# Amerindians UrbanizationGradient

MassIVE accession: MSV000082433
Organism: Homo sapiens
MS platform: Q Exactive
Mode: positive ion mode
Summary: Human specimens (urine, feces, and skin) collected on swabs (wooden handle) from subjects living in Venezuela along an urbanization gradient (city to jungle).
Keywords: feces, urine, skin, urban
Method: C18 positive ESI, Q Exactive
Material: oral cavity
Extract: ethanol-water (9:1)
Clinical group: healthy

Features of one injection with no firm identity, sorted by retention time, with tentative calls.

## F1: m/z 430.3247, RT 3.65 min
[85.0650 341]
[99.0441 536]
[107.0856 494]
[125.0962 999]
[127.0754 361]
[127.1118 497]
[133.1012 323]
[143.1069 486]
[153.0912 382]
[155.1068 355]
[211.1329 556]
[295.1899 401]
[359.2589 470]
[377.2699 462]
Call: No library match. No formula scored well. Fragments with one fitting formula: 133.1012 C10H13+, 107.0856 C8H11+.

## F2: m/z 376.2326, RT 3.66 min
[55.0548 51] <C4H7+>
[59.0497 391] <C3H7O+>
[71.0495 378] <C4H7O+>
[81.0701 68] <C6H9+>
[83.0493 57] <C5H7O+>
[93.0700 69] <C7H9+>
[95.0856 130] <C7H11+>
[99.0442 999] <C5H7O2+>
[101.0598 166] <C5H9O2+>
[107.0857 94] <C8H11+>
[109.0649 58] <C7H9O+>
[123.0805 75] <C8H11O+>
[125.0963 123] <C8H13O+>
[153.0912 78] <C9H13O2+>
Call: Ion C18H34NO7+, likely [M+NH4]+ of C18H30O7; structure open. This scan alone may not settle the call.

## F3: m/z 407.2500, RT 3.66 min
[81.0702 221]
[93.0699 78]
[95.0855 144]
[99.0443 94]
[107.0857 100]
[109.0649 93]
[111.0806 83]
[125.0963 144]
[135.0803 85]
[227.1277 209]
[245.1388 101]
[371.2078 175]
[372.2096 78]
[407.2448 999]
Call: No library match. Candidate ion formulas, none certain: C17H35N4O7+ 0.10. Fragments with one fitting formula: 107.0857 C8H11+, 95.0855 C7H11+, 93.0699 C7H9+, 81.0702 C6H9+.
